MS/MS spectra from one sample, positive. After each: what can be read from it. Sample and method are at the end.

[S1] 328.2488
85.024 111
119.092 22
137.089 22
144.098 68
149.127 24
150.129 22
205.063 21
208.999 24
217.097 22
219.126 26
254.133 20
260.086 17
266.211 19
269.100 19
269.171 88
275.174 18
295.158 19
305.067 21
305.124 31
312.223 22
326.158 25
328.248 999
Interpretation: Best ion formula, uncertain: C18H34NO4+. This scan alone may not settle the call. It comes off at 212 s.

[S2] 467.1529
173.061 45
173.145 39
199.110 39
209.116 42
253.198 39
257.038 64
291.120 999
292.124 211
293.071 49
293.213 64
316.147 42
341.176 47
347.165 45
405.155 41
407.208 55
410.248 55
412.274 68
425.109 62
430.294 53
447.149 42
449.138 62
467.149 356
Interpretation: Ion C20H28NaO11+, likely [M+Na]+ of C20H28O11; structure open. This scan alone may not settle the call. Confidence 0.80. It comes off at 205 s.
Fragment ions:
449.138 C20H26NaO10+
467.149 precursor
Chance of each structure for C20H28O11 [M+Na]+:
CC12CCC(C(=O)OC3OC(C(=O)O)C(O)C(O)C3O)C(CCC(=O)O)C1CCC2=O (13%)
none of these (87%)

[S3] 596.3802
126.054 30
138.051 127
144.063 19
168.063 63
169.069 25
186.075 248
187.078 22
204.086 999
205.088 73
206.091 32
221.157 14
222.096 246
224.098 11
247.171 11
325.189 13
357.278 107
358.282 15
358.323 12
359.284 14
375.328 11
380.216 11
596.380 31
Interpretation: Tentatively CC(=O)NC1C(OC2CCC3(C)C(C2)C(O)CC2C4CCC(C(C)CCC(=O)O)C4(C)CCC23)OC(CO)C(O)C1O or a related isomer (C32H53NO9, [M+H]+). Likely class: Steroids and steroid derivatives. Confidence 0.52. It comes off at 199 s.
Fragment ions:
186.075 C8H12NO4+
204.086 C8H14NO5+
222.096 C8H16NO6+
357.278 C24H37O2+
596.380 precursor
Chance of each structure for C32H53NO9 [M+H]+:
CC(=O)NC1C(OC2CC3C4CCC(C(C)CCC(=O)O)C4(C)CCC3C3(C)CCC(O)CC23)OC(CO)C(O)C1O (17%)
CC(=O)NC1C(OC2CCC3(C)C(CCC4C3CC(O)C3(C)C(C(C)CCC(=O)O)CCC43)C2)OC(CO)C(O)C1O (17%)
CC(=O)NC1C(OC2CCC3(C)C(C2)CC(O)C2C3CCC3(C)C(C(C)CCC(=O)O)CCC23)OC(CO)C(O)C1O (10%)
CC(=O)NC1C(OC2CCC3(C)C(C2)C(O)CC2C4CCC(C(C)CCC(=O)O)C4(C)CCC23)OC(CO)C(O)C1O (8%)
CC(=O)NC1C(OC2CC3CC(O)CCC3(C)C3CCC4(C)C(C(C)CCC(=O)O)CCC4C23)OC(CO)C(O)C1O (7%)
none of these (41%)

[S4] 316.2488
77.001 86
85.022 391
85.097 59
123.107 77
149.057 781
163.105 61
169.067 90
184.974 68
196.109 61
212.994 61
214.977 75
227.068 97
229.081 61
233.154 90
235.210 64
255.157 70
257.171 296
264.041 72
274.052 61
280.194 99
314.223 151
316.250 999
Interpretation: Ion formula C17H34NO4+; adduct and structure open. This scan alone may not settle the call. It comes off at 206 s.

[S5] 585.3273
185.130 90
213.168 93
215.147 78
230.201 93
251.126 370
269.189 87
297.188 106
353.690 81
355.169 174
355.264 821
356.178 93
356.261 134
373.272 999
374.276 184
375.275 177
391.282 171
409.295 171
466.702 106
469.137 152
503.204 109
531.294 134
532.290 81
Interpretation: Tentatively Cholic acid glucuronide, CC(CCC(=O)O)C1CCC2C3C(O)CC4CC(OC5OC(C(=O)O)C(O)C(O)C5O)CCC4(C)C3CC(O)C12C or a related isomer (C30H48O11, [M+H]+). Likely class: Steroids and steroid derivatives. Confidence 0.58. It comes off at 198 s.
Fragment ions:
185.130 C14H17+
251.126 C14H19O4+
269.189 C19H25O+
297.188 C13H29O7+
355.264 C24H35O2+
373.272 C24H37O3+
391.282 C24H39O4+
409.295 C24H41O5+
531.294 C30H43O8+

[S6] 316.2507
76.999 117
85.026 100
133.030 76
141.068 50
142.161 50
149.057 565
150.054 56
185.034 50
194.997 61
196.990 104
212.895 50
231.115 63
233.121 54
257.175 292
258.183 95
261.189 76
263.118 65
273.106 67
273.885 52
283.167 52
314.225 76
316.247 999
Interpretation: Ion formula C17H34NO4+; adduct and structure open. This scan alone may not settle the call. It comes off at 209 s.

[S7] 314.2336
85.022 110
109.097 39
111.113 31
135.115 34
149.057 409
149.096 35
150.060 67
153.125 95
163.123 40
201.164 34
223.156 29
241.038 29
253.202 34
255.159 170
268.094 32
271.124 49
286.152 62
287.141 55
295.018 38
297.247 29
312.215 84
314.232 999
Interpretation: Ion formula C17H32NO4+; adduct and structure open. This scan alone may not settle the call. It comes off at 195 s.

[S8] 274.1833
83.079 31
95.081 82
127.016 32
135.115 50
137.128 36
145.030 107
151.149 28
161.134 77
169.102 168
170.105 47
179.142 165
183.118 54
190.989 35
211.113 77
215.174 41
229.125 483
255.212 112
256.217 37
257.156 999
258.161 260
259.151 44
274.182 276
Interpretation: Best ion formula, uncertain: C14H28NO2S+. Confidence 0.61. It comes off at 206 s.
Fragment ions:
135.115 C10H15+
145.030 C6H9O2S+
161.134 C9H21S+
169.102 C10H17S+
179.142 C12H19O+
183.118 C11H19S+
211.113 C12H19OS+
229.125 C12H21O2S+
257.156 C14H25O2S+
274.182 precursor

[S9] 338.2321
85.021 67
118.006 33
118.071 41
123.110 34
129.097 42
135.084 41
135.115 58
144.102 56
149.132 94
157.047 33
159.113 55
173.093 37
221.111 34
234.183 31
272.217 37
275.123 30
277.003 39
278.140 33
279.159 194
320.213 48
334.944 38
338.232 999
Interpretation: Best ion formula, uncertain: C19H32NO4+. It comes off at 201 s.

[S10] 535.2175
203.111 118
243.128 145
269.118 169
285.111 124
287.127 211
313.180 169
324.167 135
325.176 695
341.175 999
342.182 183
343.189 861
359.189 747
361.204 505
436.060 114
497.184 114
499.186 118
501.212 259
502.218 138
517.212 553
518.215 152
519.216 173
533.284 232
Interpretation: Best ion formula, uncertain: C27H35O11+. It comes off at 203 s.

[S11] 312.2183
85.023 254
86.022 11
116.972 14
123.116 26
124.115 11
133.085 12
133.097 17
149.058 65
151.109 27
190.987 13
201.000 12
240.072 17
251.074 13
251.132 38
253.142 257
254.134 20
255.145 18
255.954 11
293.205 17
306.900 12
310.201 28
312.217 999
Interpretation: Best ion formula, uncertain: C17H30NO4+. Likely class: Fatty Acyls. Confidence 0.59. It comes off at 197 s.
Fragment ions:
86.022 C3H4NO2+
123.116 C9H15+
149.058 C9H9O2+
151.109 C10H15O+
253.142 C14H21O4+
312.217 precursor

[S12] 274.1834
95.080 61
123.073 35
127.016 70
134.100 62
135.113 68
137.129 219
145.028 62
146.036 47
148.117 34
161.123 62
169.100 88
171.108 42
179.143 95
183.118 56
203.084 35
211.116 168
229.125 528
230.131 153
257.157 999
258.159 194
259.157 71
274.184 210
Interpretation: Best ion formula, uncertain: C14H28NO2S+. Confidence 0.61. It comes off at 205 s.
Fragment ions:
134.100 C6H16NS+
179.143 C12H19O+
183.118 C11H19S+
211.116 C12H19OS+
229.125 C12H21O2S+
257.157 C14H25O2S+
274.184 precursor

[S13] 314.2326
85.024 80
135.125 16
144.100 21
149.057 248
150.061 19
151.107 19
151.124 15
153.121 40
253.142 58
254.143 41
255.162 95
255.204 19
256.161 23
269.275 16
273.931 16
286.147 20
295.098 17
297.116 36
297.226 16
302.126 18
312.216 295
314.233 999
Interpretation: Ion formula C17H32NO4+; adduct and structure open. This scan alone may not settle the call. It comes off at 195 s.

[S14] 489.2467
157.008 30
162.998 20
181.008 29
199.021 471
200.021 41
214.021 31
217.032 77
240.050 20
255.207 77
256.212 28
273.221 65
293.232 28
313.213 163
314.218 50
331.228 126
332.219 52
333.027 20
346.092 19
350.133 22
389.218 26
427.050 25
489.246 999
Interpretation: Likely Androsterone glucuronide, CC12CCC3C(CCC4CC(OC5OC(C(=O)O)C(O)C(O)C5O)CCC43C)C1CCC2=O or a close isomer (C25H38O8, [M+Na]+). Likely class: Steroids and steroid derivatives. Confidence 0.85. It comes off at 207 s.
Fragment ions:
157.008 C4H6NaO5+
162.998 C6H4NaO4+
199.021 C6H8NaO6+
273.221 C19H29O+
293.232 C15H33O5+
313.213 C19H30NaO2+
331.228 C21H31O3+
389.218 C19H33O8+
489.246 precursor
Chance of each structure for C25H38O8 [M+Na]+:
Androsterone glucuronide, CC12CCC3C(CCC4CC(OC5OC(C(=O)O)C(O)C(O)C5O)CCC43C)C1CCC2=O (85%)
5alpha-dihydrotestosterone 17-O-(beta-glucuronate), CC12CCC(=O)CC1CCC1C2CCC2(C)C(OC3OC(C(=O)O)C(O)C(O)C3O)CCC12 (5%)
none of these (10%)

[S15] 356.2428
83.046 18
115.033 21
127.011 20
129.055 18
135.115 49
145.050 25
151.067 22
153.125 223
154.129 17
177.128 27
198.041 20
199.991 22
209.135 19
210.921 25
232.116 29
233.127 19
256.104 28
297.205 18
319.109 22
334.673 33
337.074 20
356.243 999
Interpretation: Best ion formula, uncertain: C19H34NO5+. This scan alone may not settle the call. It comes off at 201 s.

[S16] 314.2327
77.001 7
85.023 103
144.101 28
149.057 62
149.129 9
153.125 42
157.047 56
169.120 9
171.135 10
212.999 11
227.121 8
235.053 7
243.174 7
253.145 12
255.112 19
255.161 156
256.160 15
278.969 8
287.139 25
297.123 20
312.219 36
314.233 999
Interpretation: Ion formula C17H32NO4+; adduct and structure open. This scan alone may not settle the call. It comes off at 200 s.

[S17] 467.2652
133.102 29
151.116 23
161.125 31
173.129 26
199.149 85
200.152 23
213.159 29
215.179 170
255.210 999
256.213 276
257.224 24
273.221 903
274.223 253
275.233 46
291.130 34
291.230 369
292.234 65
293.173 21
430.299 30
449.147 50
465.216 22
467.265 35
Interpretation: Likely Androsterone glucuronide, CC12CCC3C(CCC4CC(OC5OC(C(=O)O)C(O)C(O)C5O)CCC43C)C1CCC2=O or a close isomer (C25H38O8, [M+H]+). Likely class: Steroids and steroid derivatives. Confidence 0.75. It comes off at 207 s.
Fragment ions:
199.149 C15H19+
215.179 C16H23+
255.210 C19H27+
273.221 C19H29O+
275.233 C19H31O+
291.230 C19H31O2+
467.265 precursor
Chance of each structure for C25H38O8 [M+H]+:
Androsterone glucuronide, CC12CCC3C(CCC4CC(OC5OC(C(=O)O)C(O)C(O)C5O)CCC43C)C1CCC2=O (75%)
5alpha-dihydrotestosterone 17-O-(beta-glucuronate), CC12CCC(=O)CC1CCC1C2CCC2(C)C(OC3OC(C(=O)O)C(O)C(O)C3O)CCC12 (12%)
none of these (13%)

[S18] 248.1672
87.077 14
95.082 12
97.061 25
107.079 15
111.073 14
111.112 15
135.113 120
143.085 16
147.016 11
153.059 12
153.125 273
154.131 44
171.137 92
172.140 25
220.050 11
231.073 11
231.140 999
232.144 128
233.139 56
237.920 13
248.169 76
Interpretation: Best ion formula, uncertain: C12H26NO2S+. This ion alone may not settle the call. Confidence 0.76. It comes off at 195 s.
Fragment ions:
153.125 C10H17O+
171.137 C10H19O2+
231.140 C12H23O2S+
248.169 precursor

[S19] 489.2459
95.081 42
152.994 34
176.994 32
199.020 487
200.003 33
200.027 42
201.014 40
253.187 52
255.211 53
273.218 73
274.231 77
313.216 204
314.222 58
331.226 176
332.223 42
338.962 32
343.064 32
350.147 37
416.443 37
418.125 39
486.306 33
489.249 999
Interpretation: Tentatively Androsterone glucuronide, CC12CCC3C(CCC4CC(OC5OC(C(=O)O)C(O)C(O)C5O)CCC43C)C1CCC2=O or a related isomer (C25H38O8, [M+Na]+). Likely class: Steroids and steroid derivatives. Confidence 0.58. It comes off at 208 s.
Fragment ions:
199.020 C6H8NaO6+
201.014 C9H6NaO4+
255.211 C19H27+
489.249 precursor
Chance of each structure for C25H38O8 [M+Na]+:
Androsterone glucuronide, CC12CCC3C(CCC4CC(OC5OC(C(=O)O)C(O)C(O)C5O)CCC43C)C1CCC2=O (58%)
5alpha-dihydrotestosterone 17-O-(beta-glucuronate), CC12CCC(=O)CC1CCC1C2CCC2(C)C(OC3OC(C(=O)O)C(O)C(O)C3O)CCC12 (3%)
none of these (39%)

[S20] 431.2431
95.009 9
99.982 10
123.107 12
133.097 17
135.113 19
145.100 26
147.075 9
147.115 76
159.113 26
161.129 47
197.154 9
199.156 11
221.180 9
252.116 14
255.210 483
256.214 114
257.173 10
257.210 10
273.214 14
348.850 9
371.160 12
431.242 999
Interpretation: Best ion formula, uncertain: C25H35O6+. This scan alone may not settle the call. Confidence 0.74. It comes off at 207 s.
Fragment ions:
145.100 C11H13+
147.115 C11H15+
255.210 C19H27+
431.242 precursor

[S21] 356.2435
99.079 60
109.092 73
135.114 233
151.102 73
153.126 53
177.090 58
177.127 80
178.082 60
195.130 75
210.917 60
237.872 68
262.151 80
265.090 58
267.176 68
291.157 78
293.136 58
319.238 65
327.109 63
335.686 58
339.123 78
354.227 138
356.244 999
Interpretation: Best ion formula, uncertain: C19H34NO5+. This scan alone may not settle the call. It comes off at 195 s.

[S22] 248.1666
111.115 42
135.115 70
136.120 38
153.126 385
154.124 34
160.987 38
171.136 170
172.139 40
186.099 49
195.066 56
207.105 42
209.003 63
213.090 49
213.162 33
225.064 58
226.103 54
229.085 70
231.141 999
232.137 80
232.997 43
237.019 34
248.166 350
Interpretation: Best ion formula, uncertain: C12H26NO2S+. Confidence 0.80. It comes off at 195 s.
Fragment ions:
111.115 C8H15+
135.115 C10H15+
153.126 C10H17O+
171.136 C10H19O2+
231.141 C12H23O2S+
232.137 C11H22NO2S+
248.166 precursor

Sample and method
Species: Homo sapiens
MS platform: maXis
Sample: material: urine; clinical group: healthy
Study: DrugMetabolism
